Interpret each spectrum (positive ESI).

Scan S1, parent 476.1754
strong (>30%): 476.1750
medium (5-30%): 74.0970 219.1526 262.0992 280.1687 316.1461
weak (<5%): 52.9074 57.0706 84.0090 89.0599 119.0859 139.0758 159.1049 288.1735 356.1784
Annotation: Small ions: 139.0758 C8H11O2+, 119.0859 C9H11+, 89.0599 C4H9O2+, 74.0970 C4H12N+. Formula: undetermined. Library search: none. tR 6.7 min.

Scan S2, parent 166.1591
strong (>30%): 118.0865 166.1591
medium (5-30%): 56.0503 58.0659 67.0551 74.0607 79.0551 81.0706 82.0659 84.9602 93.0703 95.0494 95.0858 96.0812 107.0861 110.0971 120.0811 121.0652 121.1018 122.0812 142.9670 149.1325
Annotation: Ion formula probably C11H20N+. May be an in-source fragment. tR 6.0 min.

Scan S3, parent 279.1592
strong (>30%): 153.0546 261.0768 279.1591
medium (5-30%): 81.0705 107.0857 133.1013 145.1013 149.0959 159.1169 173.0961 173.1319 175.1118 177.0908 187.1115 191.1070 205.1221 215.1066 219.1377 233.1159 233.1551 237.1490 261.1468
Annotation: C16H23O4+; most likely C16H22O4 as [M+H]+. No structure assigned. tR 6.0 min.
Peak formulas, by exact mass: 81.0705 C6H9+; 107.0857 C8H11+; 133.1013 C10H13+; 145.1013 C11H13+; 149.0959 C10H13O+; 153.0546 C8H9O3+; 159.1169 C12H15+; 173.0961 C12H13O+; 175.1118 C12H15O+; 177.0908 C11H13O2+; 187.1115 C13H15O+ (C3H8O3 lost); 191.1070 C12H15O2+ (C4H8O2 lost); 205.1221 C13H17O2+ (C3H6O2 lost); 215.1066 C14H15O2+ (C2H8O2 lost); 219.1377 C14H19O2+ (C2H4O2 lost); 233.1551 C15H21O2+ (CH2O2 lost); 237.1490 C14H21O3+ (C2H2O lost); 279.1591 C16H23O4+ (precursor)

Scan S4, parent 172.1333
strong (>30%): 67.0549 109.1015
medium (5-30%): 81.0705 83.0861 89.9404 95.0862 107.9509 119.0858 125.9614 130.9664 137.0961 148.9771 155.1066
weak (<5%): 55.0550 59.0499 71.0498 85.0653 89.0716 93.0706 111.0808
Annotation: C9H18NO2+; most likely C9H14O2 as [M+NH4]+. No structure assigned. tR 5.0 min.
Peak formulas, by exact mass: 55.0550 C4H7+; 67.0549 C5H7+; 81.0705 C6H9+ (C3H9NO2 lost); 83.0861 C6H11+ (C3H7NO2 lost); 95.0862 C7H11+ (C2H7NO2 lost); 109.1015 C8H13+ (CH5NO2 lost); 119.0858 C9H11+ (2 H2O + NH3 lost); 137.0961 C9H13O+ (H2O + NH3 lost); 155.1066 C9H15O2+ (NH3 lost)

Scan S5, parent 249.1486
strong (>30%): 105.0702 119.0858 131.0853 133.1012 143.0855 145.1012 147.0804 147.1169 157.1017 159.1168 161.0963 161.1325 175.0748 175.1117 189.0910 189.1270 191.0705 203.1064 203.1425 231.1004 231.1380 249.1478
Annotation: C15H21O3+; most likely C15H20O3 as [M+H]+. No structure assigned. tR 5.1 min.
Peak formulas, by exact mass: 105.0702 C8H9+; 119.0858 C9H11+; 131.0853 C10H11+; 133.1012 C10H13+; 143.0855 C11H11+; 145.1012 C11H13+; 147.0804 C10H11O+; 147.1169 C11H15+; 157.1017 C12H13+ (C3H8O3 lost); 159.1168 C12H15+ (C3H6O3 lost); 161.0963 C11H13O+ (C4H8O2 lost); 161.1325 C12H17+ (C3H4O3 lost); 175.1117 C12H15O+ (C3H6O2 lost); 189.0910 C12H13O2+ (C3H8O lost); 189.1270 C13H17O+ (C2H4O2 lost); 191.0705 C11H11O3+ (C4H10 lost); 203.1064 C13H15O2+ (C2H6O lost); 231.1380 C15H19O2+ (H2O lost); 249.1478 C15H21O3+ (precursor)
Structure candidates for C15H20O3 [M+H]+, most likely first: Damsin, C=C1C(=O)OC2C1CCC(C)C1CCC(=O)C12C 6%; parthenolide, C=C1C(=O)OC2C1CCC(C)=CCCC1(C)OC21 5%; not listed 89%

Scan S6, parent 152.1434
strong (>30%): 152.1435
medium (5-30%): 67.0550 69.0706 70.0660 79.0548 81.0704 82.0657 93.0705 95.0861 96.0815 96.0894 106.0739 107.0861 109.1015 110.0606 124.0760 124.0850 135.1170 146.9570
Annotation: Ion formula C10H18N+; adduct and structure open. tR 5.2 min.
Peak formulas, by exact mass: 67.0550 C5H7+ (C5H11N lost); 69.0706 C5H9+ (C5H9N lost); 70.0660 C4H8N+ (C6H10 lost); 79.0548 C6H7+ (C4H11N lost); 81.0704 C6H9+ (C4H9N lost); 82.0657 C5H8N+ (C5H10 lost); 93.0705 C7H9+ (C3H9N lost); 95.0861 C7H11+ (C3H7N lost); 96.0815 C6H10N+ (C4H8 lost); 107.0861 C8H11+ (C2H7N lost); 109.1015 C8H13+ (C2H5N lost); 135.1170 C10H15+ (NH3 lost); 152.1435 C10H18N+ (precursor)

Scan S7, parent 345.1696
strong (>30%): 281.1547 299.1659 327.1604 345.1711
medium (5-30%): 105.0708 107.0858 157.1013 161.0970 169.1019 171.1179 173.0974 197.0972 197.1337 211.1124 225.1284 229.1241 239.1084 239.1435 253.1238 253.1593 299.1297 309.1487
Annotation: C20H25O5+; most likely C20H24O5 as [M+H]+. No structure assigned. tR 5.4 min.
Peak formulas, by exact mass: 105.0708 C8H9+; 107.0858 C8H11+; 157.1013 C12H13+; 161.0970 C11H13O+; 169.1019 C13H13+; 171.1179 C13H15+; 173.0974 C12H13O+; 197.0972 C14H13O+; 197.1337 C15H17+; 211.1124 C15H15O+; 225.1284 C16H17O+; 239.1435 C17H19O+; 253.1238 C17H17O2+ (C3H8O3 lost); 253.1593 C18H21O+ (C2H4O4 lost); 281.1547 C19H21O2+ (CH2O2 + H2O lost); 299.1659 C19H23O3+ (CH2O2 lost); 309.1487 C20H21O3+ (2 H2O lost); 327.1604 C20H23O4+ (H2O lost); 345.1711 C20H25O5+ (precursor)

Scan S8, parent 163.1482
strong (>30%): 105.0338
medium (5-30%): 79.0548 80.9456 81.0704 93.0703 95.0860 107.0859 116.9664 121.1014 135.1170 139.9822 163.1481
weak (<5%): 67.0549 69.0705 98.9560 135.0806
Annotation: Ion formula C12H19+; adduct and structure open. Some main peaks are unassigned, so the spectrum may be mixed. tR 6.8 min.

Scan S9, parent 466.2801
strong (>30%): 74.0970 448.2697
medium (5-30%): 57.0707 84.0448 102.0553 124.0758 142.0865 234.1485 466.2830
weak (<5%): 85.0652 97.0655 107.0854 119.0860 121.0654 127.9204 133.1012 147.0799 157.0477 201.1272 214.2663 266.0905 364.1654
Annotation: Ion formula probably C25H40NO7+. tR 6.3 min.
Peak formulas, by exact mass: 57.0707 C4H9+; 74.0970 C4H12N+; 84.0448 C4H6NO+; 102.0553 C4H8NO2+; 107.0854 C8H11+; 124.0758 C7H10NO+; 142.0865 C7H12NO2+; 234.1485 C14H20NO2+; 448.2697 C25H38NO6+ (H2O lost); 466.2830 C25H40NO7+ (precursor)

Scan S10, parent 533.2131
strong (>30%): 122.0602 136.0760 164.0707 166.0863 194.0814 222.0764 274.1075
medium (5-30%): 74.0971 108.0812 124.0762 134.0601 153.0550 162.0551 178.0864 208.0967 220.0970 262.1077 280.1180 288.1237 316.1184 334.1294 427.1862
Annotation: C26H33N2O10+; most likely C26H32N2O10 as [M+H]+. No structure assigned. Class: Carboxylic acids and derivatives. tR 5.3 min.
Peak formulas, by exact mass: 74.0971 C4H12N+; 108.0812 C7H10N+; 122.0602 C7H8NO+; 124.0762 C7H10NO+; 134.0601 C8H8NO+; 136.0760 C8H10NO+; 153.0550 C8H9O3+; 162.0551 C9H8NO2+; 164.0707 C9H10NO2+; 166.0863 C9H12NO2+; 178.0864 C10H12NO2+; 194.0814 C10H12NO3+; 208.0967 C11H14NO3+; 220.0970 C12H14NO3+; 222.0764 C11H12NO4+; 262.1077 C14H16NO4+; 274.1075 C15H16NO4+; 280.1180 C14H18NO5+; 288.1237 C16H18NO4+; 316.1184 C17H18NO5+; 334.1294 C17H20NO6+; 427.1862 C23H27N2O6+
Structure candidates for C26H32N2O10 [M+H]+, most likely first: COC(=O)CN(CC(=O)OC)c1ccccc1OCCOc1ccccc1N(CC(=O)OC)CC(=O)OC 41%; not listed 59%

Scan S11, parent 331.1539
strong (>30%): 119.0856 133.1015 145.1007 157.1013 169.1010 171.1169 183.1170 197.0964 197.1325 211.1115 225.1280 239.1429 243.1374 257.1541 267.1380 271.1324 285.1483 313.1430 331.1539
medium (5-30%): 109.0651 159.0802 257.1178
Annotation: C19H23O5+; most likely C19H22O5 as [M+H]+. No structure assigned. tR 5.3 min.
Peak formulas, by exact mass: 109.0651 C7H9O+; 119.0856 C9H11+; 133.1015 C10H13+; 145.1007 C11H13+; 157.1013 C12H13+; 159.0802 C11H11O+; 169.1010 C13H13+; 171.1169 C13H15+; 183.1170 C14H15+; 197.0964 C14H13O+; 197.1325 C15H17+; 211.1115 C15H15O+; 225.1280 C16H17O+; 239.1429 C17H19O+ (C2H4O4 lost); 257.1178 C16H17O3+ (C3H6O2 lost); 257.1541 C17H21O2+ (C2H2O3 lost); 267.1380 C18H19O2+ (CH2O2 + H2O lost); 285.1483 C18H21O3+ (CH2O2 lost); 331.1539 C19H23O5+ (precursor)

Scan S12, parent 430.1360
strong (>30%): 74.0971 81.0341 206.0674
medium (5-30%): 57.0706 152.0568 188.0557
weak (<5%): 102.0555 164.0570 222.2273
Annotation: Small ions: 81.0341 C5H5O+, 74.0971 C4H12N+. Formula: undetermined. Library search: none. tR 5.9 min.

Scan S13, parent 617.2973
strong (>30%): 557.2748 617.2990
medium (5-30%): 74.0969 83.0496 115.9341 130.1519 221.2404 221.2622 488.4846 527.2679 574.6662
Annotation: Small ions: 83.0496 C5H7O+, 74.0969 C4H12N+. Formula: undetermined. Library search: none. tR 6.4 min.

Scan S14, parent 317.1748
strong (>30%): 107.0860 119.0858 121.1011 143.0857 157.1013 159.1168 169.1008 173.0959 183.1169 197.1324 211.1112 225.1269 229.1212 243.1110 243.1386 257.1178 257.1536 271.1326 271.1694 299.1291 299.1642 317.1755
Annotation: C19H25O4+; most likely C19H24O4 as [M+H]+. No structure assigned. tR 6.1 min.
Peak formulas, by exact mass: 107.0860 C8H11+; 119.0858 C9H11+; 121.1011 C9H13+; 143.0857 C11H11+; 157.1013 C12H13+; 159.1168 C12H15+; 169.1008 C13H13+; 173.0959 C12H13O+; 183.1169 C14H15+; 197.1324 C15H17+; 243.1386 C16H19O2+ (C3H6O2 lost); 257.1178 C16H17O3+ (C3H8O lost); 257.1536 C17H21O2+ (C2H4O2 lost); 271.1326 C17H19O3+ (C2H6O lost); 271.1694 C18H23O2+ (CH2O2 lost); 299.1642 C19H23O3+ (H2O lost); 317.1755 C19H25O4+ (precursor)

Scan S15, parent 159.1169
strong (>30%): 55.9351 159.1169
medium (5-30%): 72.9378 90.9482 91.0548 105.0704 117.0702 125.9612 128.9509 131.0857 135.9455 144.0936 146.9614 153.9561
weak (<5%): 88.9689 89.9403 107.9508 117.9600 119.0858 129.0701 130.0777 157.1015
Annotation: Ion formula C12H15+; adduct and structure open. This scan alone may not settle the call. tR 5.2 min.

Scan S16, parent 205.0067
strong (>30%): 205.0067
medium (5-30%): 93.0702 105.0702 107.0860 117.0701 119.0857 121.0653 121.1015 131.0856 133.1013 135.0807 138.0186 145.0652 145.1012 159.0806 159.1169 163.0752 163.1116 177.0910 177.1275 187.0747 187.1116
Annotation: Formula: undetermined. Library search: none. tR 5.3 min.

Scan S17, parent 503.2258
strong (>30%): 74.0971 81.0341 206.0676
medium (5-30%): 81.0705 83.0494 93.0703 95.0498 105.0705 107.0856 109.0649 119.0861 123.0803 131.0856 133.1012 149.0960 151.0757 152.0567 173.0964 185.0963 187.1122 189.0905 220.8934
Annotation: Small ions: 151.0757 C9H11O2+, 133.1012 C10H13+, 131.0856 C10H11+, 123.0803 C8H11O+, 119.0861 C9H11+, 109.0649 C7H9O+, 107.0856 C8H11+, 105.0705 C8H9+, 95.0498 C6H7O+, 93.0703 C7H9+, 83.0494 C5H7O+, 81.0705 C6H9+, 81.0341 C5H5O+, 74.0971 C4H12N+. Formula: undetermined. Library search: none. tR 5.9 min.

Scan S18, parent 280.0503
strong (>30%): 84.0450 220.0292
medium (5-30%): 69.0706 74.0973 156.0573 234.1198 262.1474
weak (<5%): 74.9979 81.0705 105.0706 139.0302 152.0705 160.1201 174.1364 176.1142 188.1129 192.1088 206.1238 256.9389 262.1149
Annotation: Neutral losses: C2H4O2 to 220.0292. Small ions: 84.0450 C4H6NO+. Possible markers: 84.0450 (glutamate or glutamine fragment). Formula: undetermined. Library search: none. tR 5.5 min.

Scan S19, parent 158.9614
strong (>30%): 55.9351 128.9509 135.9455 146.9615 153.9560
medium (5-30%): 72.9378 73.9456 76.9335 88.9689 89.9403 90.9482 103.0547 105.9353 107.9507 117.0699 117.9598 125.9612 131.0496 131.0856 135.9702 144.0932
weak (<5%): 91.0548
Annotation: Reads as inorganic or metal-containing ion. tR 6.5 min.

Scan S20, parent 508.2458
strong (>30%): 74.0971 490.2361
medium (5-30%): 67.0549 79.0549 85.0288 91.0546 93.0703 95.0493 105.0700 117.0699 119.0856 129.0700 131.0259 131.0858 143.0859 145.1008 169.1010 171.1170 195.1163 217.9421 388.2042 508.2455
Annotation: Neutral losses: H2O to 490.2361. Small ions: 171.1170 C13H15+, 143.0859 C11H11+, 131.0858 C10H11+, 129.0700 C10H9+, 119.0856 C9H11+, 117.0699 C9H9+, 105.0700 C8H9+, 95.0493 C6H7O+, 93.0703 C7H9+, 91.0546 C7H7+, 85.0288 C4H5O2+, 79.0549 C6H7+, 74.0971 C4H12N+. Possible markers: 91.0546 (benzyl or tropylium). Formula: undetermined. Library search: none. tR 5.8 min.

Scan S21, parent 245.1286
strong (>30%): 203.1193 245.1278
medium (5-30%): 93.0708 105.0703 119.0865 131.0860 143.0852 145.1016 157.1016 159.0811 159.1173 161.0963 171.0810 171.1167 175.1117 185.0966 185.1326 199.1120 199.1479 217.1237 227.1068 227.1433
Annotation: Ion formula probably C14H17N2O2+. This spectrum alone may not be enough to confirm it. tR 6.7 min.
Peak formulas, by exact mass: 93.0708 C7H9+; 105.0703 C8H9+; 119.0865 C9H11+; 131.0860 C10H11+; 143.0852 C11H11+; 145.1016 C11H13+; 157.1016 C12H13+ (C2H4N2O2 lost); 159.0811 C11H11O+ (C3H6N2O lost); 159.1173 C12H15+ (C2H2N2O2 lost); 161.0963 C11H13O+ (C3H4N2O lost); 171.0810 C12H11O+ (C2H6N2O lost); 171.1167 C13H15+ (CH2N2O2 lost); 175.1117 C12H15O+ (C2H2N2O lost); 185.0966 C13H13O+ (CH4N2O lost); 203.1193 C12H15N2O+ (C2H2O lost); 245.1278 C14H17N2O2+ (precursor)

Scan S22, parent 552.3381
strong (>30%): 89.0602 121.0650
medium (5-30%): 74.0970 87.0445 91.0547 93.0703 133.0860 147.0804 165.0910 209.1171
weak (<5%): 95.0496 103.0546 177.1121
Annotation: Likely OCCOCCOCCOCCOCCOCCOCCOCCOCCOCCOc1ccccc1 (C26H46O11, [M+NH4]+). Class: Phenol ethers. tR 6.4 min.
Peak formulas, by exact mass: 87.0445 C4H7O2+; 89.0602 C4H9O2+ from *CCOCCO; 91.0547 C7H7+; 93.0703 C7H9+; 121.0650 C8H9O+ from *CCOc1ccccc1; 133.0860 C6H13O3+ from *CCOCCOCCO; 147.0804 C10H11O+; 165.0910 C10H13O2+ from *CCOCCOc1ccccc1; 177.1121 C8H17O4+ from *CCOCCOCCOCCO; 209.1171 C12H17O3+ from *CCOCCOCCOc1ccccc1
Structure candidates for C26H46O11 [M+NH4]+, most likely first: OCCOCCOCCOCCOCCOCCOCCOCCOCCOCCOc1ccccc1 74%; not listed 26%

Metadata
Source given for the study: environmental samples
Mass spectrometer: Q Exactive HF
Study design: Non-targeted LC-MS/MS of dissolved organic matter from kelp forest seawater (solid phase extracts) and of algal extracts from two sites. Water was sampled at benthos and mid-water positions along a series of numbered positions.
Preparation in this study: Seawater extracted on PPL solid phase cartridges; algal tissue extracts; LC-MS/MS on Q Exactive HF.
Setting: kelp forest site 2
Extract: PPL solid phase extraction
Water position: Benthos
Material: seawater dissolved organic matter
Data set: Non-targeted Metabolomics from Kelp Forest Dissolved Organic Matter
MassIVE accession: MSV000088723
